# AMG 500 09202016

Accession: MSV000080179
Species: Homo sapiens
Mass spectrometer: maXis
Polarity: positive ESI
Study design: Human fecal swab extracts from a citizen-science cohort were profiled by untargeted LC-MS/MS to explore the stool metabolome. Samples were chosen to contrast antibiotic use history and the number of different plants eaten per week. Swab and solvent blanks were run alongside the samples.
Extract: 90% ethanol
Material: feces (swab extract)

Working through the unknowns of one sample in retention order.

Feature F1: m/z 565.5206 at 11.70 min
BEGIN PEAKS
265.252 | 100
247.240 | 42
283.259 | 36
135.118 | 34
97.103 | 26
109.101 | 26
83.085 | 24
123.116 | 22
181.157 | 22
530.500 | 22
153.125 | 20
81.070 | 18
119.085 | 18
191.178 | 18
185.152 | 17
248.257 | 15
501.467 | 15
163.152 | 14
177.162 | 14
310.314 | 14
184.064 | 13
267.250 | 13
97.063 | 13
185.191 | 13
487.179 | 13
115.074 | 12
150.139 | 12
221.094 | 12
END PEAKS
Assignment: Best ion formula, uncertain: C36H69O4+.

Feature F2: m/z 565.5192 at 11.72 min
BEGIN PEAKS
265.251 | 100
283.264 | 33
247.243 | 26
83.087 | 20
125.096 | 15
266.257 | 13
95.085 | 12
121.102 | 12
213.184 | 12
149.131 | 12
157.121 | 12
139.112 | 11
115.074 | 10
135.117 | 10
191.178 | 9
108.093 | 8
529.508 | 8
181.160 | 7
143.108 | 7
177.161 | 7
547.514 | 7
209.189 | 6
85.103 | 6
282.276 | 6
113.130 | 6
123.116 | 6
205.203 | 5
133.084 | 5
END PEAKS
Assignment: Ion formula C36H69O4+; adduct and structure open.

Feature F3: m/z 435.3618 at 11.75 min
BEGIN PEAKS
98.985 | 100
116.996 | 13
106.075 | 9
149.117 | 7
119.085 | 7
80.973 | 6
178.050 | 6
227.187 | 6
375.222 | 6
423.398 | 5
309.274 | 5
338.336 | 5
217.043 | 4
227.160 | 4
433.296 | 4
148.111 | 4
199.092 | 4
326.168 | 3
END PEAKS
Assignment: Likely formula C24H51O4P ([M+H]+, ion C24H52O4P+). Likely class: Organic phosphoric acids and derivatives. Confidence 0.86.
Candidates for C24H51O4P [M+H]+, with the chance of each: Tris(2-ethylhexyl)phosphate, CCCCC(CC)COP(=O)(OCC(CC)CCCC)OCC(CC)CCCC, p=0.30 | dodecyl dihexyl phosphate, CCCCCCCCCCCCOP(=O)(OCCCCCC)OCCCCCC, p=0.05 | other, p=0.65
Assigned peaks: 80.973 = H2O3P+ | 98.985 = H4O4P+ | 119.085 = C9H11+

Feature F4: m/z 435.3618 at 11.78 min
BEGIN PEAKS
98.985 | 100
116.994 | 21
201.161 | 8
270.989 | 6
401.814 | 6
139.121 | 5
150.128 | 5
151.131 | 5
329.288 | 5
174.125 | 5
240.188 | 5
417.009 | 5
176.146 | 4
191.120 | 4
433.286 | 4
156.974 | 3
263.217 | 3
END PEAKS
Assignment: Ion formula C24H52O4P+; adduct and structure open. This scan alone may not settle the call.

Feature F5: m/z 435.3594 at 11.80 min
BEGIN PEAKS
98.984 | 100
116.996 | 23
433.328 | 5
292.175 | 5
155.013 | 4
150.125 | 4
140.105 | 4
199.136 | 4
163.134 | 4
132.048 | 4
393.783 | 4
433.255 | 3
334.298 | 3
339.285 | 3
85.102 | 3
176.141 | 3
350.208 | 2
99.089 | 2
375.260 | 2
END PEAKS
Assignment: [M+H]+ of C24H51O4P; a weak lead is Tris(2-ethylhexyl)phosphate, CCCCC(CC)COP(=O)(OCC(CC)CCCC)OCC(CC)CCCC or something close to it. This scan alone may not settle the call. Confidence 0.52.
Candidates for C24H51O4P [M+H]+, with the chance of each: Tris(2-ethylhexyl)phosphate, CCCCC(CC)COP(=O)(OCC(CC)CCCC)OCC(CC)CCCC, p=0.32 | didodecyl hydrogen phosphate, CCCCCCCCCCCCOP(=O)(O)OCCCCCCCCCCCC, p=0.04 | trioctyl phosphate, CCCCCCCCOP(=O)(OCCCCCCCC)OCCCCCCCC, p=0.03 | other, p=0.61
Assigned peaks: 98.984 = H4O4P+

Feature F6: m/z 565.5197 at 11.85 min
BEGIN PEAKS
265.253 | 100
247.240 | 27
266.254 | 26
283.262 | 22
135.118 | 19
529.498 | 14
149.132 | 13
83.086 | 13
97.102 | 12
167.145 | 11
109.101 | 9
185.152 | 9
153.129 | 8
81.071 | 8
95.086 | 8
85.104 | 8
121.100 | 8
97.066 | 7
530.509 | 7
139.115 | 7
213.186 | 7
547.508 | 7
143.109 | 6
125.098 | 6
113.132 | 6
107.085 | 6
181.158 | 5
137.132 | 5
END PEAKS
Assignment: Ion formula C36H69O4+; adduct and structure open. Likely class: Fatty Acyls. This scan alone may not settle the call. Confidence 0.98.
Assigned peaks: 81.071 = C6H9+ | 83.086 = C6H11+ | 95.086 = C7H11+ | 97.102 = C7H13+ | 107.085 = C8H11+ | 109.101 = C8H13+ | 113.132 = C8H17+ | 121.100 = C9H13+ | 137.132 = C10H17+ | 149.132 = C11H17+ | 181.158 = C12H21O+ | 265.253 = C18H33O+ | 529.498 = C36H65O2+ | 547.508 = C36H67O3+

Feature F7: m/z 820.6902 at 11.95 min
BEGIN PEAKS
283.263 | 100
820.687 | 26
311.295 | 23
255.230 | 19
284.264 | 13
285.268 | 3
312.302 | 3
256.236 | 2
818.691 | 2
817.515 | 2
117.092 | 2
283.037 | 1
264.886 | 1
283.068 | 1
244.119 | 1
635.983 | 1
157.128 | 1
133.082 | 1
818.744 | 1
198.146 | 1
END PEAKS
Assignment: Best ion formula, uncertain: C46H94NO10+. Confidence 0.70.
Candidates for C46H90O10 [M+NH4]+, with the chance of each: CCCCCCCCCCCCCCCC(=O)OCCOCCOCCOCCOCCOCCOCCOC(=O)CCCCCCCCCCCCCCC, p=0.41 | other, p=0.59
Assigned peaks: 283.263 = C18H35O2+ | 311.295 = C20H39O2+ | 820.687 = C46H94NO10+ (precursor)

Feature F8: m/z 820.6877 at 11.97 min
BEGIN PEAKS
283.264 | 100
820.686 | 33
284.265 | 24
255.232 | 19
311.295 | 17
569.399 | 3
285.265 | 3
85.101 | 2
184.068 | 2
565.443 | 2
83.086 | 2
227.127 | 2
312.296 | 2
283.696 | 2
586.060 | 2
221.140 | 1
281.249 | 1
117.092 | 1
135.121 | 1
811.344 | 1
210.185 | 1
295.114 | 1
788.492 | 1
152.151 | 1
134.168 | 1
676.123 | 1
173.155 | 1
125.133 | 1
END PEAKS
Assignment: Best ion formula, uncertain: C46H94NO10+. Confidence 0.70.
Candidates for C46H90O10 [M+NH4]+, with the chance of each: CCCCCCCCCCCCCCCC(=O)OCCOCCOCCOCCOCCOCCOCCOC(=O)CCCCCCCCCCCCCCC, p=0.41 | other, p=0.59
Assigned peaks: 255.232 = C16H31O2+ | 283.264 = C18H35O2+ | 311.295 = C20H39O2+ | 820.686 = C46H94NO10+ (precursor)

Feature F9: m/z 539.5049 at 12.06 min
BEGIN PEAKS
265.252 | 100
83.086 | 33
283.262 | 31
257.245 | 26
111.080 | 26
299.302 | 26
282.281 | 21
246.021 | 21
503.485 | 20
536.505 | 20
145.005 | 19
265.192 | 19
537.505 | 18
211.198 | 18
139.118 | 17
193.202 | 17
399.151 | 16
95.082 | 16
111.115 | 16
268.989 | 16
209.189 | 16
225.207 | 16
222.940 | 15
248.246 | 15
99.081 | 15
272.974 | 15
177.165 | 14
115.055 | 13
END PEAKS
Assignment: Best ion formula, uncertain: C34H67O4+. This scan alone may not settle the call. Much of the strong signal is not assigned to this ion.

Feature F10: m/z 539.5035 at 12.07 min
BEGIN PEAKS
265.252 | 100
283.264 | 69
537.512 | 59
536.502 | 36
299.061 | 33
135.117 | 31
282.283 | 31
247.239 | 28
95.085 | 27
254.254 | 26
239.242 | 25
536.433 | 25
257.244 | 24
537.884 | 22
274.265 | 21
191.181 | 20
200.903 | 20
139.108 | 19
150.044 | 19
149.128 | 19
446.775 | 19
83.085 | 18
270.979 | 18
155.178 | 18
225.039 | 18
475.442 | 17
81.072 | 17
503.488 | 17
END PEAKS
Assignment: Ion formula C34H67O4+; adduct and structure open. Much of the strong signal is not assigned to this ion.

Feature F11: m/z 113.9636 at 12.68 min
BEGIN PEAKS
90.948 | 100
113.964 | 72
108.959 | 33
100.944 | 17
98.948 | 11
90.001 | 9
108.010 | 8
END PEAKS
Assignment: Likely inorganic or metal-containing ion. Confidence 0.80.

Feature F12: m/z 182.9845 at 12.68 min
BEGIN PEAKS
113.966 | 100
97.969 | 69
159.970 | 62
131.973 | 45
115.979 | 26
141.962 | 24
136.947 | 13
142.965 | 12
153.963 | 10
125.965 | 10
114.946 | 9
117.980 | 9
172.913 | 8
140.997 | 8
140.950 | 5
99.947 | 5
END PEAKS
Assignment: Likely inorganic or metal-containing ion. Confidence 0.80.

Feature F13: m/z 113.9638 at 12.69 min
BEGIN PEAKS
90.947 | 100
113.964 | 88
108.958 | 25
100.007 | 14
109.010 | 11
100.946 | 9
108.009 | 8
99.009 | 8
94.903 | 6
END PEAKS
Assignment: Likely inorganic or metal-containing ion. Confidence 0.80.

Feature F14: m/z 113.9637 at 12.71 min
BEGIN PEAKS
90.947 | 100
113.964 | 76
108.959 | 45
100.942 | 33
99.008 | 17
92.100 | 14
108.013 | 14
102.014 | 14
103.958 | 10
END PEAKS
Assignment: Likely inorganic or metal-containing ion. Confidence 0.80.

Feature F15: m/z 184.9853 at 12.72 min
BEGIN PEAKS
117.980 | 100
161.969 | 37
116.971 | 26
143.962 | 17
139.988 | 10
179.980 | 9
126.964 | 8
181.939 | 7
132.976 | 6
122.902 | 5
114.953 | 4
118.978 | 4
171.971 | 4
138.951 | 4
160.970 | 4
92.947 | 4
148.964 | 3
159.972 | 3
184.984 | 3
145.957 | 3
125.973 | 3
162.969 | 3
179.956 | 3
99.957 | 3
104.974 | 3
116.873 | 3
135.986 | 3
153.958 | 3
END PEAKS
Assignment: Likely inorganic or metal-containing ion. Confidence 0.80.

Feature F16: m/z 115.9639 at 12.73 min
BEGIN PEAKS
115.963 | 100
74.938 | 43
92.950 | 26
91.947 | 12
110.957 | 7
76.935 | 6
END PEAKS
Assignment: Likely inorganic or metal-containing ion. Confidence 0.80.

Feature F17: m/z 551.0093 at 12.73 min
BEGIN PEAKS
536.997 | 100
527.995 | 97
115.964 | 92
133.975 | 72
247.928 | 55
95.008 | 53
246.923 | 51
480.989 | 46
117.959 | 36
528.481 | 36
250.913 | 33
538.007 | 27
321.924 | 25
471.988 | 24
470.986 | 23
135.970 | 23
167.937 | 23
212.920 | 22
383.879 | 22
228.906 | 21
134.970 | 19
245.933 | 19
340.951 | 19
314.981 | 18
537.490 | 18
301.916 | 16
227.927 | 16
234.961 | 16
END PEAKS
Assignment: Likely inorganic or metal-containing ion. Confidence 0.65.

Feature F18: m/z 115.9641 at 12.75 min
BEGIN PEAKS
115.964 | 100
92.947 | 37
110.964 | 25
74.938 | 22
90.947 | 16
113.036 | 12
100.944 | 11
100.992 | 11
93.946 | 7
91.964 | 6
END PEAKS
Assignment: Likely inorganic or metal-containing ion. Confidence 0.65.

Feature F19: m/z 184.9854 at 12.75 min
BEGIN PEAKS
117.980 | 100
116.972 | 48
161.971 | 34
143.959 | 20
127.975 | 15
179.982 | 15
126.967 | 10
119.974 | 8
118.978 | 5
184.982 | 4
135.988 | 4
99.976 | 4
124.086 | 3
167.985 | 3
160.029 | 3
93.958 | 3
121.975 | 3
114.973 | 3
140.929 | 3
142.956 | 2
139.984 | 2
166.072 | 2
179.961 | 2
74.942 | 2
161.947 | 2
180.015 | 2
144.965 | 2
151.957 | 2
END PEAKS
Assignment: Likely inorganic or metal-containing ion. Confidence 0.80.
